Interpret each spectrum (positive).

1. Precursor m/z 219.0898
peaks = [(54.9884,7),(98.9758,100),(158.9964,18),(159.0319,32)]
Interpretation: Likely metal adduct ion. Estimated probability 0.71. Observed at 1.8 min.

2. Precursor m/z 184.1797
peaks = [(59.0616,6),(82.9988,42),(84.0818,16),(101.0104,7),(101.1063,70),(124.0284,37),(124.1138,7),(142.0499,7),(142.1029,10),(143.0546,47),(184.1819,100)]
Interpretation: Best ion formula, uncertain: C10H22N3+. This spectrum alone may not be enough to confirm it. Observed at 1.8 min.

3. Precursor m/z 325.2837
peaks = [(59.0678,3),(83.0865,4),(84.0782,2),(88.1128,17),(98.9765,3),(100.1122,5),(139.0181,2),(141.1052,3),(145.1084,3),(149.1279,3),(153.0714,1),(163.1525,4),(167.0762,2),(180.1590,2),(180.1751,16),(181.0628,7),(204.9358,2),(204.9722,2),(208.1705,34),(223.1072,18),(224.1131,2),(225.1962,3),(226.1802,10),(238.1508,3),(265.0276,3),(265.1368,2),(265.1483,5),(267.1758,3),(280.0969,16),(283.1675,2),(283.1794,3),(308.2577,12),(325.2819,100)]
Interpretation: Mass differences fit NH3 to 308.2577. By mass alone: 149.1279 C6H17N2O2+, 100.1122 C6H14N+, 88.1128 C5H14N+, 83.0865 C6H11+. Observed at 2.3 min.

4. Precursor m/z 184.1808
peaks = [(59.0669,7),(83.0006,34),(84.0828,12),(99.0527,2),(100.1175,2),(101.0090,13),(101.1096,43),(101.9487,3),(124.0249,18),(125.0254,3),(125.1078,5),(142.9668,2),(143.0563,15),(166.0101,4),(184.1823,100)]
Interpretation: Best ion formula, uncertain: C10H22N3+. Another ion of the same compound would help confirm this. Observed at 2.4 min.

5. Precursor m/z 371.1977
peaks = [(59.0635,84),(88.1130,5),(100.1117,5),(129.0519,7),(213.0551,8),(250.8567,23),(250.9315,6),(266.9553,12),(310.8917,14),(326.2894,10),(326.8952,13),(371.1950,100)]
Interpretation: By mass alone: 100.1117 C6H14N+, 88.1130 C5H14N+. Observed at 2.5 min.

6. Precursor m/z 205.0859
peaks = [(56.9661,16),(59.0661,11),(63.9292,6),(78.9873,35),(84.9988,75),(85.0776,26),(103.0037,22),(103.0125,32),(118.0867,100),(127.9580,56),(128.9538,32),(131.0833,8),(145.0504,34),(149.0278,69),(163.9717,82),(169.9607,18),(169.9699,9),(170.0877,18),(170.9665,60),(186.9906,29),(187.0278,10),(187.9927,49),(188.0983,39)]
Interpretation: Best ion formula, uncertain: C12H13O3+. This spectrum alone may not be enough to confirm it. Much of the strong signal is not assigned to this ion. Observed at 2.5 min.

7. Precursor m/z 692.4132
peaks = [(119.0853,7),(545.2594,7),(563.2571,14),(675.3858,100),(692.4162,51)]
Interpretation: Candidate ion formulas, none certain: C36H58N3O10+ 0.10. Mass differences fit NH3 to 675.3858. By mass alone: 119.0853 C9H11+. Observed at 2.6 min.

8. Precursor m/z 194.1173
peaks = [(58.0701,5),(77.0396,4,"C6H5+"),(79.0588,3),(98.9711,2),(107.0494,26,"C7H7O+ (C4H9NO lost)"),(135.0432,56,"C8H7O2+ (C3H9N lost)"),(194.1172,100,"precursor")]
Interpretation: [M]+ of C11H16NO2; a weak lead is (4-carboxyphenyl)methyl-trimethylazanium, C[N+](C)(C)Cc1ccc(C(=O)O)cc1 or something close to it. Estimated probability 0.52. Observed at 3.0 min.
Candidates for C11H16NO2 [M]+, with the chance of each: 0.34 (4-carboxyphenyl)methyl-trimethylazanium, C[N+](C)(C)Cc1ccc(C(=O)O)cc1 | 0.06 (3-carboxyphenyl)methyl-trimethylazanium, C[N+](C)(C)Cc1cccc(C(=O)O)c1 | 0.60 none of these

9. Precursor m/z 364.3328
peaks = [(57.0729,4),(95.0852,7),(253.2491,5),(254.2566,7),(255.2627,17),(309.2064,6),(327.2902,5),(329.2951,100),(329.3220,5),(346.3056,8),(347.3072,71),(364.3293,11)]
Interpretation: Candidate ion formulas, none certain: C22H42N3O+ 0.96. If right, neutral C22H41N3O, [M+H]+. Assuming C22H42N3O+: peaks explained: 347.3072 C22H39N2O+, 329.2951 C22H37N2+, 95.0852 C7H11+. Mass differences fit NH3 to 347.3072, H2O + NH3 to 329.2951. Observed at 3.2 min.

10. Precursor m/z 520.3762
peaks = [(55.0571,2),(83.0869,3,"C6H11+"),(100.1133,38,"C6H14N+"),(503.3070,3),(520.3736,100,"precursor")]
Interpretation: Best ion formula, uncertain: C27H55NO6P+. Likely class: Glycerophospholipids. Estimated probability 0.67. Observed at 3.3 min.

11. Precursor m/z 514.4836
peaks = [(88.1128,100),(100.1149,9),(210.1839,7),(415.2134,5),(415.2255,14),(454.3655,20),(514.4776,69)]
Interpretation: Candidate ion formulas, none certain: C31H64NO4+ 0.29. By mass alone: 88.1128 C5H14N+. Observed at 5.5 min.

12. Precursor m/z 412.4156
peaks = [(83.0868,3,"C6H11+"),(88.1133,10,"C5H14N+"),(100.1126,32,"C6H14N+"),(208.1717,2),(212.2372,23,"C14H30N+"),(227.1993,15),(230.2466,6),(325.2240,2),(325.2851,9),(354.2042,2),(395.2646,3),(395.2969,2),(395.3844,2),(412.4139,100,"precursor")]
Interpretation: Likely formula C26H53NO2 ([M+H]+, ion C26H54NO2+). This scan alone may not settle the call. Estimated probability 0.81. Observed at 5.7 min.
Candidates for C26H53NO2 [M+H]+, with the chance of each: 0.11 CCCCCCCCCCCCNCCOC(=O)CCCCCCCCCCC (in silico) | 0.89 none of these

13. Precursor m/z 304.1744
peaks = [(69.0345,7,"C4H5O+"),(88.1141,9),(98.9763,4),(104.9927,6),(113.0610,100,"C6H9O2+"),(140.0388,7),(183.9540,17),(243.8872,6),(262.9806,25),(287.1488,22,"C14H23O6+ (NH3 lost)"),(304.1776,58,"precursor")]
Interpretation: Likely C=C(C)C(=O)OCCOCCOCCOC(=O)C(=C)C (C14H22O6, [M+NH4]+). Estimated probability 0.72. Observed at 6.0 min.
Candidates for C14H22O6 [M+NH4]+, with the chance of each: 0.72 C=C(C)C(=O)OCCOCCOCCOC(=O)C(=C)C | 0.28 none of these

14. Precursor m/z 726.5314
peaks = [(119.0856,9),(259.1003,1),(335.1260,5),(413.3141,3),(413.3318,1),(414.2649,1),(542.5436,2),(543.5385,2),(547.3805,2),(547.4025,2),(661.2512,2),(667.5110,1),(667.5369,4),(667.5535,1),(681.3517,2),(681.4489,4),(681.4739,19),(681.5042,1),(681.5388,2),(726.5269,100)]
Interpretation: Mass differences fit C2H7N to 681.4739. By mass alone: 119.0856 C9H11+. Observed at 6.1 min.

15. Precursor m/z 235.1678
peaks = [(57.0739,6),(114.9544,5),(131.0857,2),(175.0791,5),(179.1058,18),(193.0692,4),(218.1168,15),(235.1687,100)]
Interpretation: Best ion formula, uncertain: C15H23O2+. This scan alone may not settle the call. Observed at 6.4 min.

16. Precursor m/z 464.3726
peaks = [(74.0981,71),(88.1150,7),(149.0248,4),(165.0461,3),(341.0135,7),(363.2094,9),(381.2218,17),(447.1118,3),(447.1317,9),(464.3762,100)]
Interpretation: Best ion formula, uncertain: C28H50NO4+. This scan alone may not settle the call. Observed at 6.4 min.

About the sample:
Material: lipid standards
Run type: standard
Method: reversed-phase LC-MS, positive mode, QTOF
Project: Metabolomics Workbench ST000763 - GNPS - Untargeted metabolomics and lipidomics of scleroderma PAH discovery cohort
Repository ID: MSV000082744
